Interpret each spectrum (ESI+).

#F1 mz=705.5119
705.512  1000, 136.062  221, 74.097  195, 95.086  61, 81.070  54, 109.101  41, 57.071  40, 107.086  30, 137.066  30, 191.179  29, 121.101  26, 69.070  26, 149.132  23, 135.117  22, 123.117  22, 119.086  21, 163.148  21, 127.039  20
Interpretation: Ion formula probably C36H74NaO11+. Another ion of the same compound would help confirm this. Retention 10.5 min.

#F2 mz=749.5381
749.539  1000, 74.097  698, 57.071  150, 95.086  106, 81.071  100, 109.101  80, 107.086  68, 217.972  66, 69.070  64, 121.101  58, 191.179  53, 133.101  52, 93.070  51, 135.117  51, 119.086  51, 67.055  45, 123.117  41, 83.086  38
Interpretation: The ion is C38H78NaO12+. Another ion of the same compound would help confirm this. Retention 10.5 min.

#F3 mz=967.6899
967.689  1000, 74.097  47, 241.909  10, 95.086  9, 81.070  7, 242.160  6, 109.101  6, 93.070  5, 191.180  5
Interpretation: By mass alone: 109.101 C8H13+, 95.086 C7H11+, 93.070 C7H9+, 81.070 C6H9+. No formula scored well. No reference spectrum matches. Retention 10.5 min.

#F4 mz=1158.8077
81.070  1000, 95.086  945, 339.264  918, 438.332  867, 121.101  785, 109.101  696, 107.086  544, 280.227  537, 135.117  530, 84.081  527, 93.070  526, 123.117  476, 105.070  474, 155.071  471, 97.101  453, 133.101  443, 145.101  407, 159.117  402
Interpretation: By mass alone: 109.101 C8H13+, 107.086 C8H11+, 97.101 C7H13+, 95.086 C7H11+, 93.070 C7H9+, 84.081 C5H10N+, 81.070 C6H9+. Commonly read as 84.081 (lysine or pipecolate immonium), though other structures fit. No formula scored well. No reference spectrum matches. Retention 10.4 min.

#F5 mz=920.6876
89.060  1000 (C4H9O2+), 863.607  416, 133.086  341, 74.097  315, 71.086  301 (C5H11+), 85.102  205 (C6H13+), 87.045  172 (C4H7O2+), 864.610  162, 73.065  122 (C4H9O+), 95.086  89 (C7H11+), 177.112  86 (C8H17O4+), 69.071  83 (C5H9+), 117.091  82 (C6H13O2+), 83.086  75 (C6H11+), 81.070  67 (C6H9+), 97.102  65 (C7H13+), 109.101  60 (C8H13+), 865.610  47
Interpretation: The ion is C46H98NO16+. A better scan would help confirm this. Retention 10.5 min.

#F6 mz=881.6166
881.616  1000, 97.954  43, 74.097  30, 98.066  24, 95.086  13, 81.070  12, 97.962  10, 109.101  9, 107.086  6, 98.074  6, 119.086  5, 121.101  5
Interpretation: The ion is C44H90NaO15+. Another ion of the same compound would help confirm this. Retention 10.5 min.

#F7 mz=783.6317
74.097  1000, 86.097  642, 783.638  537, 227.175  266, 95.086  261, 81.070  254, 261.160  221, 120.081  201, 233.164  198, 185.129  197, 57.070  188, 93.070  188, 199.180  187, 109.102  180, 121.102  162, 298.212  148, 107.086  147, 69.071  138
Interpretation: By mass alone: 120.081 C8H10N+, 109.102 C8H13+, 107.086 C8H11+, 95.086 C7H11+, 93.070 C7H9+, 86.097 C5H12N+. Commonly read as 120.081 (phenylalanine immonium), 86.097 (leucine or isoleucine immonium), though other structures fit. No formula scored well. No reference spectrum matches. Retention 10.5 min.

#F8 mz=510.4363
89.060  1000, 57.071  760 (C4H9+), 71.086  731 (C5H11+), 85.102  471 (C6H13+), 133.086  423, 74.097  175, 59.050  174 (C3H7O+), 177.112  122, 99.117  87 (C7H15+), 69.070  78 (C5H9+), 87.045  78 (C4H7O2+), 95.086  65 (C7H11+), 81.071  64 (C6H9+), 83.086  62 (C6H11+), 102.068  59, 97.102  57 (C7H13+), 195.122  56 (C8H19O5+), 73.029  54 (C3H5O2+)
Interpretation: Tentatively CCCCCCCCCCCCCCCOCCOCCOCCOCCOCCOCCO or a related isomer (C27H56O7, [M+NH4]+). Class: Organooxygen compounds. Retention 10.4 min.
Possible structures for C27H56O7 [M+NH4]+ (probability): CCCCCCCCCCCCCCCOCCOCCOCCOCCOCCOCCO (0.36) | CCCCCCCCCCCCOCCOCCOCCOCCOCCOCCOC(C)C (0.05) | something else (0.59)

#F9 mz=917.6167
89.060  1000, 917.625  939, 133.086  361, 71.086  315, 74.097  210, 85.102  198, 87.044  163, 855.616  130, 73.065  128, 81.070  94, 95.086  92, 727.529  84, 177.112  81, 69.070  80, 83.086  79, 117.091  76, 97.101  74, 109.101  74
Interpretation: By mass alone: 117.091 C6H13O2+, 109.101 C8H13+, 97.101 C7H13+, 95.086 C7H11+, 89.060 C4H9O2+, 87.044 C4H7O2+, 85.102 C6H13+, 83.086 C6H11+, 81.070 C6H9+, 74.097 C4H12N+. Commonly read as 89.060 (polyethylene glycol unit), though other structures fit. No formula scored well. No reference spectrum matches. Retention 10.4 min.

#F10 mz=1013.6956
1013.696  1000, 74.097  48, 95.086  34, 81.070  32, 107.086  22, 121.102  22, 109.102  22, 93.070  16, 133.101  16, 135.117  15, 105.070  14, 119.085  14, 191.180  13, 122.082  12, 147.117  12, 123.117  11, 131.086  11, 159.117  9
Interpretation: By mass alone: 119.085 C9H11+, 109.102 C8H13+, 107.086 C8H11+, 105.070 C8H9+, 95.086 C7H11+, 93.070 C7H9+, 81.070 C6H9+. No formula scored well. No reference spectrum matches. Retention 10.4 min.

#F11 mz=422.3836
57.071  1000 (C4H9+), 71.086  930 (C5H11+), 89.060  924, 85.102  545 (C6H13+), 133.086  349, 69.070  248 (C5H9+), 59.050  244 (C3H7O+), 95.086  234 (C7H11+), 81.070  212 (C6H9+), 74.097  178, 109.102  173 (C8H13+), 83.086  171 (C6H11+), 97.101  141 (C7H13+), 121.101  108, 135.117  100, 93.070  100 (C7H9+), 55.055  95 (C4H7+), 119.085  95 (C9H11+)
Interpretation: Tentatively 2-[2-[2-(2-pentadecoxyethoxy)ethoxy]ethoxy]ethanol, CCCCCCCCCCCCCCCOCCOCCOCCOCCO or a related isomer (C23H48O5, [M+NH4]+). Class: Organooxygen compounds. Retention 10.4 min.
Possible structures for C23H48O5 [M+NH4]+ (probability): 2-[2-[2-(2-pentadecoxyethoxy)ethoxy]ethoxy]ethanol, CCCCCCCCCCCCCCCOCCOCCOCCOCCO (0.38) | something else (0.62)

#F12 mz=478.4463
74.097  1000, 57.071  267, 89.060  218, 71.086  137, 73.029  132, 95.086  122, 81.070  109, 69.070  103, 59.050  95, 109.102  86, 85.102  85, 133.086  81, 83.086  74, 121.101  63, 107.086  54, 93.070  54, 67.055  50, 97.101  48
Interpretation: By mass alone: 107.086 C8H11+, 95.086 C7H11+, 93.070 C7H9+, 89.060 C4H9O2+, 85.102 C6H13+, 81.070 C6H9+, 69.070 C5H9+. Commonly read as 89.060 (polyethylene glycol unit), though other structures fit. No formula scored well. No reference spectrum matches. Retention 10.4 min.

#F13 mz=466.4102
57.071  1000 (C4H9+), 71.086  966 (C5H11+), 85.102  567 (C6H13+), 89.060  372, 59.050  288 (C3H7O+), 133.086  183, 466.405  136, 74.097  92, 69.070  91 (C5H9+), 99.117  87 (C7H15+), 178.123  78 (C11H16NO+), 83.086  75 (C6H11+), 151.096  72 (C6H15O4+), 81.070  71 (C6H9+), 95.086  69 (C7H11+), 109.101  64 (C8H13+), 113.133  64 (C8H17+), 450.409  59
Interpretation: Tentatively CCCCCCCCCCCCCCCOCCOCCOCCOCCOCCO or a related isomer (C25H52O6, [M+NH4]+). Class: Organooxygen compounds. Retention 10.4 min.
Possible structures for C25H52O6 [M+NH4]+ (probability): CCCCCCCCCCCCCCCOCCOCCOCCOCCOCCO (0.12) | CCCCCCCCCCCCCOCC(C)OCC(C)OCCOCCOCCO (0.05) | something else (0.83)

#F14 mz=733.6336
74.097  1000, 95.086  300 (C7H11+), 81.070  281 (C6H9+), 109.101  191 (C8H13+), 57.071  180 (C4H9+), 121.101  162, 107.086  159 (C8H11+), 69.071  142 (C5H9+), 93.070  138 (C7H9+), 135.117  108, 67.055  97 (C5H7+), 123.117  97, 149.133  92 (C11H17+), 119.086  91 (C9H11+), 147.117  89, 83.086  89 (C6H11+), 191.179  88 (C14H23+), 133.101  86
Interpretation: Ion formula probably C46H85O6+. Retention 10.4 min.

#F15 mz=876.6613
89.060  1000 (C4H9O2+), 133.086  345, 71.086  307 (C5H11+), 85.102  206 (C6H13+), 87.045  148 (C4H7O2+), 73.065  119 (C4H9O+), 819.581  97, 177.112  95 (C8H17O4+), 74.097  93, 117.091  70 (C6H13O2+), 83.086  61 (C6H11+), 97.102  57 (C7H13+), 69.070  57 (C5H9+), 90.064  51, 820.580  43
Interpretation: Tentatively CCCCCCCCCCCCCCCCOCCOCCOCCOCCOCCOCCOCCOCCOCCOCCOCCOCCOCCOCCO or a related isomer (C44H90O15, [M+NH4]+). Class: Organooxygen compounds. Retention 10.5 min.
Possible structures for C44H90O15 [M+NH4]+ (probability): CCCCCCCCCCCCCCCCOCCOCCOCCOCCOCCOCCOCCOCCOCCOCCOCCOCCOCCOCCO (0.60) | something else (0.40)

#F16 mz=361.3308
57.071  1000 (C4H9+), 71.086  833 (C5H11+), 85.102  436 (C6H13+), 59.050  400 (C3H7O+), 89.060  121, 72.089  48, 69.070  46 (C5H9+), 58.074  45, 83.086  42 (C6H11+), 95.086  37, 99.117  36, 86.105  32, 117.091  30, 303.328  30, 81.070  30
Interpretation: Tentatively 1-[1-(1-dodecoxypropan-2-yloxy)propan-2-yloxy]propan-2-ol, CCCCCCCCCCCCOCC(C)OCC(C)OCC(C)O or a related isomer (C21H44O4, [M+H]+). Class: Organooxygen compounds. Retention 10.5 min.
Possible structures for C21H44O4 [M+H]+ (probability): 1-[1-(1-dodecoxypropan-2-yloxy)propan-2-yloxy]propan-2-ol, CCCCCCCCCCCCOCC(C)OCC(C)OCC(C)O (0.52) | 2-[2-(2-dodecoxypropoxy)propoxy]propan-1-ol, CCCCCCCCCCCCOC(C)COC(C)COC(C)CO (0.08) | something else (0.40)

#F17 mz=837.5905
837.591  1000 (C42H86NaO14+ (precursor)), 74.097  55, 93.063  40, 81.070  19 (C6H9+), 93.070  17 (C7H9+), 95.086  17 (C7H11+), 109.101  11 (C8H13+), 121.101  10, 69.070  9 (C5H9+), 123.117  8, 107.086  7 (C8H11+), 303.332  7, 133.101  7, 147.117  6, 119.086  6 (C9H11+), 135.117  6, 67.055  6 (C5H7+), 105.070  6 (C8H9+)
Interpretation: The ion is C42H86NaO14+. Class: Organooxygen compounds. Another ion of the same compound would help confirm this. Retention 10.5 min.

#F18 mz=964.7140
89.060  1000 (C4H9O2+), 907.630  369, 133.086  317, 71.086  310 (C5H11+), 74.097  285, 85.102  175 (C6H13+), 87.045  166 (C4H7O2+), 908.635  160, 81.070  131 (C6H9+), 95.086  121 (C7H11+), 177.112  115 (C8H17O4+), 69.071  105 (C5H9+), 109.102  98 (C8H13+), 73.065  94 (C4H9O+), 117.091  94 (C6H13O2+), 83.086  87 (C6H11+), 107.086  80 (C8H11+), 218.030  79 (C7H8NO7+)
Interpretation: The ion is C48H102NO17+. A better scan would help confirm this. Retention 10.4 min.

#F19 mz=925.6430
925.643  1000 (C46H94NaO16+ (precursor)), 74.097  70, 95.086  26 (C7H11+), 81.070  24 (C6H9+), 102.957  23, 109.101  18 (C8H13+), 93.070  15 (C7H9+), 191.179  15 (C14H23+), 121.101  14, 67.055  13 (C5H7+), 135.117  13, 107.086  13 (C8H11+), 69.070  12 (C5H9+), 119.086  12 (C9H11+), 102.855  11, 83.086  11 (C6H11+), 133.101  10, 145.101  10
Interpretation: Ion formula probably C46H94NaO16+. Another ion of the same compound would help confirm this. Retention 10.5 min.

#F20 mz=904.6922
74.097  1000, 81.070  337 (C6H9+), 115.112  337 (C7H15O+), 95.086  313 (C7H11+), 117.091  294 (C6H13O2+), 173.153  292 (C10H21O2+), 109.102  273 (C8H13+), 107.086  224 (C8H11+), 69.070  203 (C5H9+), 121.101  199, 93.070  182 (C7H9+), 191.180  162 (C14H23+), 83.086  160 (C6H11+), 133.101  151, 67.055  147 (C5H7+), 135.117  138, 147.117  137, 303.334  113
Interpretation: Ion formula probably C46H98NO15+. This spectrum alone may not be enough to confirm it. Retention 10.5 min.

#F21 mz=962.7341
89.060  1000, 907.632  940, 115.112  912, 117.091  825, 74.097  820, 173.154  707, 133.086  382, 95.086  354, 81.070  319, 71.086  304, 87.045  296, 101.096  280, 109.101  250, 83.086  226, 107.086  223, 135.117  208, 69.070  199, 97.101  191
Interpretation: By mass alone: 173.154 C10H21O2+, 117.091 C6H13O2+, 115.112 C7H15O+, 109.101 C8H13+, 107.086 C8H11+, 101.096 C6H13O+, 97.101 C7H13+, 95.086 C7H11+, 89.060 C4H9O2+, 81.070 C6H9+. Commonly read as 89.060 (polyethylene glycol unit), though other structures fit. No formula scored well. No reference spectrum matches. Retention 10.4 min.

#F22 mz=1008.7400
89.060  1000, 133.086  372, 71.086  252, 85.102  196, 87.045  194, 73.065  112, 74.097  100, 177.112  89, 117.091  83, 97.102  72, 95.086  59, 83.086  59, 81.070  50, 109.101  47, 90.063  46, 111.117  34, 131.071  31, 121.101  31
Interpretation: By mass alone: 117.091 C6H13O2+, 97.102 C7H13+, 95.086 C7H11+, 89.060 C4H9O2+, 87.045 C4H7O2+, 85.102 C6H13+, 83.086 C6H11+, 81.070 C6H9+. Commonly read as 89.060 (polyethylene glycol unit), though other structures fit. No formula scored well. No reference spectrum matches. Retention 10.4 min.

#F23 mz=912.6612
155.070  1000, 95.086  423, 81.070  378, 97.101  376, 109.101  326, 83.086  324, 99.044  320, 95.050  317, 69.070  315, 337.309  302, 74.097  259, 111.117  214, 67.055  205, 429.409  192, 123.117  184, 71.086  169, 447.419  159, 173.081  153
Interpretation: By mass alone: 173.081 C8H13O4+, 155.070 C8H11O3+, 111.117 C8H15+, 109.101 C8H13+, 99.044 C5H7O2+, 97.101 C7H13+, 95.086 C7H11+, 95.050 C6H7O+, 83.086 C6H11+, 81.070 C6H9+. No formula scored well. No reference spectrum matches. Retention 10.4 min.

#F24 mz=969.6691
969.669  1000 (C48H98NaO17+ (precursor)), 74.097  60, 107.849  23, 95.086  17 (C7H11+), 81.070  13 (C6H9+), 93.070  12 (C7H9+), 109.101  12 (C8H13+), 217.985  11, 107.086  10 (C8H11+), 121.101  9, 191.179  8 (C14H23+), 147.117  8, 119.085  7 (C9H11+), 69.070  7 (C5H9+), 133.101  6, 145.101  6, 123.117  6, 105.070  6 (C8H9+)
Interpretation: Ion C48H98NaO17+, likely [M+Na]+ of C48H98O17; structure open. Another ion of the same compound would help confirm this. Retention 10.4 min.

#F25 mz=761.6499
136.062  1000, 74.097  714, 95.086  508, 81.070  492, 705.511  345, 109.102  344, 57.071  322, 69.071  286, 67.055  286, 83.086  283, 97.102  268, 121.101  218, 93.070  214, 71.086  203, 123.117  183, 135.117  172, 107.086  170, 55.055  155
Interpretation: By mass alone: 136.062 C5H6N5+, 109.102 C8H13+, 107.086 C8H11+, 97.102 C7H13+, 95.086 C7H11+, 93.070 C7H9+, 83.086 C6H11+. Commonly read as 136.062 (protonated adenine), though other structures fit. No formula scored well. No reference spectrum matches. Retention 10.5 min.

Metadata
Source given for the study: environmental samples
Acquired on: Q Exactive HF
Preparation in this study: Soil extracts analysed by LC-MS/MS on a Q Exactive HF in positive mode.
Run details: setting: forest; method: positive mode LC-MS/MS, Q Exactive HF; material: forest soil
Title: Tuebingen Forest Soil Meta-Metabolome
Keywords: Soil, Meta-Metabolome
